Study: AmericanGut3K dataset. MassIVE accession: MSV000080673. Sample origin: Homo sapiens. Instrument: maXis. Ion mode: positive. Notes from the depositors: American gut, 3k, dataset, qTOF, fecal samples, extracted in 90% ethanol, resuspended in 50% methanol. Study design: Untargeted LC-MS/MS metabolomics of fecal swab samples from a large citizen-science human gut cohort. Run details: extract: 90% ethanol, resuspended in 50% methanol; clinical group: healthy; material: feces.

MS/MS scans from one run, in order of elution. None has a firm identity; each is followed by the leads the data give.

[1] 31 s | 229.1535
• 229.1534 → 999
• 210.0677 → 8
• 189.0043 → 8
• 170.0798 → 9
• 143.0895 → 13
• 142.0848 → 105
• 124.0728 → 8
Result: Ion formula probably C11H21N2O3+. A better scan would help confirm this.

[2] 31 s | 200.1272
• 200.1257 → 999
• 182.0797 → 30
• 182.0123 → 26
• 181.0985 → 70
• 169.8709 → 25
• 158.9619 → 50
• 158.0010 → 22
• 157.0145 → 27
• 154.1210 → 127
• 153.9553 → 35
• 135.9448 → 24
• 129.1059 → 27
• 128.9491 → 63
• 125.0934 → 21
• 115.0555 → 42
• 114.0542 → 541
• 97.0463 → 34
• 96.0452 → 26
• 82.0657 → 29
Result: Mass differences fit CH2O2 to 154.1210. By mass alone: 114.0542 C5H8NO2+, 82.0657 C5H8N+. Ranked ion formulas (unconfirmed): C10H18NO3+ (27% of fragment height).

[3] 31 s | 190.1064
• 190.1031 → 255
• 184.0288 → 41
• 181.0367 → 51
• 171.0017 → 111
• 163.0263 → 36
• 158.0403 → 55
• 148.0942 → 280
• 144.1011 → 999 [C7H14NO2+ (loss of CH2O2)]
• 130.0835 → 63
• 121.9578 → 32
• 112.0713 → 63
• 108.0516 → 44
• 102.0911 → 65 [C5H12NO+ (loss of C3H4O3)]
• 102.0499 → 43
• 86.0956 → 50 [C5H12N+ (loss of C3H4O4)]
• 86.0695 → 48
• 85.0636 → 130 [C5H9O+ (loss of C3H7NO3)]
• 84.0786 → 132
Result: The ion is C8H16NO4+. A better scan would help confirm this.

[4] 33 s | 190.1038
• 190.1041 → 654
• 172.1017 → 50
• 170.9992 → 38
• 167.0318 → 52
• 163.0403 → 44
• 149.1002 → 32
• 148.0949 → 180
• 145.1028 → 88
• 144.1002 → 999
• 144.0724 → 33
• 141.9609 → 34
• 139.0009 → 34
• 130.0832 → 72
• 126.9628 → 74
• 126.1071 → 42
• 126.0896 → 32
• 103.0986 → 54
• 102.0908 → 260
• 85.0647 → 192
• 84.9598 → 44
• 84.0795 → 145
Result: Ion formula probably C6H17NNaO4+. Another ion of the same compound would help confirm this.

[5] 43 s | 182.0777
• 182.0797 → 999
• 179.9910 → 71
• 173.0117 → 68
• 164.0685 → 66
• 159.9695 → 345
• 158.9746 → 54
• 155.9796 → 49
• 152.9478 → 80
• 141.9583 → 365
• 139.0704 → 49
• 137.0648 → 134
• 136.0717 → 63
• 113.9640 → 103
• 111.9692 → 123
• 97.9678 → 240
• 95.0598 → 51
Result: Ion formula probably C7H13NNaO3+. A better scan would help confirm this. Some main peaks are unassigned, so the spectrum may be mixed.

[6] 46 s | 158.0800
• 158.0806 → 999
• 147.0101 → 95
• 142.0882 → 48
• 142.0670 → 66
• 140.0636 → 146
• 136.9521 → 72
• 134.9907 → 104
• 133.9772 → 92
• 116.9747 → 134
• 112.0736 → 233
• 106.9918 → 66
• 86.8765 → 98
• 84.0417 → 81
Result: The ion is C7H12NO3+. A better scan would help confirm this.

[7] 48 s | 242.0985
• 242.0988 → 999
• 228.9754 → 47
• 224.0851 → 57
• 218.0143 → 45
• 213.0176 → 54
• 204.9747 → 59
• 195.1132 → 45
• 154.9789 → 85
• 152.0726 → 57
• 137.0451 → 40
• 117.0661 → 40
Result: Ion formula probably C9H17NNaO5+. Another ion of the same compound would help confirm this.

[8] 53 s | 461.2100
• 444.2119 → 60
• 429.0895 → 63
• 427.1767 → 100
• 356.0521 → 71
• 313.9710 → 74
• 270.0056 → 63
• 254.0657 → 80
• 253.0664 → 60
• 246.0426 → 94
• 244.1093 → 80
• 243.1032 → 253
• 242.0997 → 999 [C9H17NNaO5+]
• 229.9611 → 71
• 224.1023 → 137
• 193.0868 → 46 [C11H13O3+]
• 188.0803 → 63
• 182.0926 → 60
• 167.0471 → 102
• 165.9642 → 65
• 161.0877 → 54
• 127.9966 → 102 [C4H2NO4+]
Result: The ion is C18H34N2NaO10+. A better scan would help confirm this.

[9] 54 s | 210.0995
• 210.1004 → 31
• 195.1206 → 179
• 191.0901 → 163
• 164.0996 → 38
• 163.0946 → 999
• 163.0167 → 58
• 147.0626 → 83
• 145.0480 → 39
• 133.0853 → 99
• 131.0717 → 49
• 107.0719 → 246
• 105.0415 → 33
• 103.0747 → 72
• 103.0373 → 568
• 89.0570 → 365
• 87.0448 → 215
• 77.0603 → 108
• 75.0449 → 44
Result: By mass alone: 87.0448 C4H7O2+, 77.0603 C3H9O2+.

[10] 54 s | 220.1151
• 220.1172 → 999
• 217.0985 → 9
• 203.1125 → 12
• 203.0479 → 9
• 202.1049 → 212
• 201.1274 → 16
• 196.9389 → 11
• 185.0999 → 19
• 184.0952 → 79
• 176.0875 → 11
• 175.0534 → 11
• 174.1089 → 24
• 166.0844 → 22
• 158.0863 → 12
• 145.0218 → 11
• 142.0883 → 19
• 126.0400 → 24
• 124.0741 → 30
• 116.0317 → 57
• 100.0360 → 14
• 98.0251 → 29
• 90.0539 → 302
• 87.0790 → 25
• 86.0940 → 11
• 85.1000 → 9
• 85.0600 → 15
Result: Mass differences fit H2O to 202.1049. By mass alone: 90.0539 C3H8NO2+.

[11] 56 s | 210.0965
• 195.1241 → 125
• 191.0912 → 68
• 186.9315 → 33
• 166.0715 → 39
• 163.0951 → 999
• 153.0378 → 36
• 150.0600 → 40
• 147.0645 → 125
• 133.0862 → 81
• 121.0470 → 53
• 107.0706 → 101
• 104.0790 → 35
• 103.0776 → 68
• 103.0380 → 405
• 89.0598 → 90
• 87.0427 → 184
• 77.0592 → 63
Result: The ion is C7H16NO6+.

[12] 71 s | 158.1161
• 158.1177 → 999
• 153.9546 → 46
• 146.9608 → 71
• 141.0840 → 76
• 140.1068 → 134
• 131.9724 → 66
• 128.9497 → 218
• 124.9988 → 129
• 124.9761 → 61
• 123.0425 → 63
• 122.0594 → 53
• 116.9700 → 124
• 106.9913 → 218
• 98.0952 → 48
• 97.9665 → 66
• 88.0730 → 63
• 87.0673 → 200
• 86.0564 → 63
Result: Mass differences fit C2H4O2 to 98.0952. By mass alone: 98.0952 C6H12N+.

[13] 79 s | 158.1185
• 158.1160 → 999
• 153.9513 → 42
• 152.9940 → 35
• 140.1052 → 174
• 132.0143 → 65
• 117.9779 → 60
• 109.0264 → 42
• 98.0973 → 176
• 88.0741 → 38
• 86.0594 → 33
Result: The ion is C8H16NO2+. A better scan would help confirm this.

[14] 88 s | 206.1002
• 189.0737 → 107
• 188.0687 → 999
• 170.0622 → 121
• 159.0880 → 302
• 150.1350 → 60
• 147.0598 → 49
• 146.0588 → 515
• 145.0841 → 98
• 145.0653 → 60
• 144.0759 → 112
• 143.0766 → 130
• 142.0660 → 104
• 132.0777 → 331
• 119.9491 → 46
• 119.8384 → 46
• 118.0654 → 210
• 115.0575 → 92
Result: By mass alone: 144.0759 C5H10N3O2+, 118.0654 C8H8N+.

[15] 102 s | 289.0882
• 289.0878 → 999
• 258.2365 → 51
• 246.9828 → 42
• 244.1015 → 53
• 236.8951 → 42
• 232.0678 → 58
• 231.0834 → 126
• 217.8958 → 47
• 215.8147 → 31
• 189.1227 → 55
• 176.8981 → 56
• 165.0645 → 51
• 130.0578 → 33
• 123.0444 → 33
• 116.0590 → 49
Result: Ion formula probably C10H18NaO8+. Another ion of the same compound would help confirm this.

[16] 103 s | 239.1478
• 239.1472 → 532 [precursor]
• 221.1335 → 60
• 216.9531 → 53
• 196.1210 → 51
• 195.1200 → 112
• 192.1062 → 41
• 178.1160 → 43
• 177.1111 → 153 [C8H17O4+ (piece *CCOCCOCCOCCO)]
• 176.1261 → 43
• 163.0536 → 41
• 151.0960 → 73 [C6H15O4+ (piece *OCCOCCOCCO)]
• 145.9229 → 41
• 133.0827 → 452
• 131.0685 → 37
• 107.0652 → 41
• 102.9425 → 46
• 90.0613 → 84
• 89.0595 → 999 [C4H9O2+ (piece *CCOCCO)]
Result: Likely pentaethylene glycol, OCCOCCOCCOCCOCCO (C10H22O6, [M+H]+). Likely class: Organooxygen compounds. A better scan would help confirm this.
Possible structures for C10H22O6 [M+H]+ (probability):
  86% pentaethylene glycol, OCCOCCOCCOCCOCCO
  14% none of these
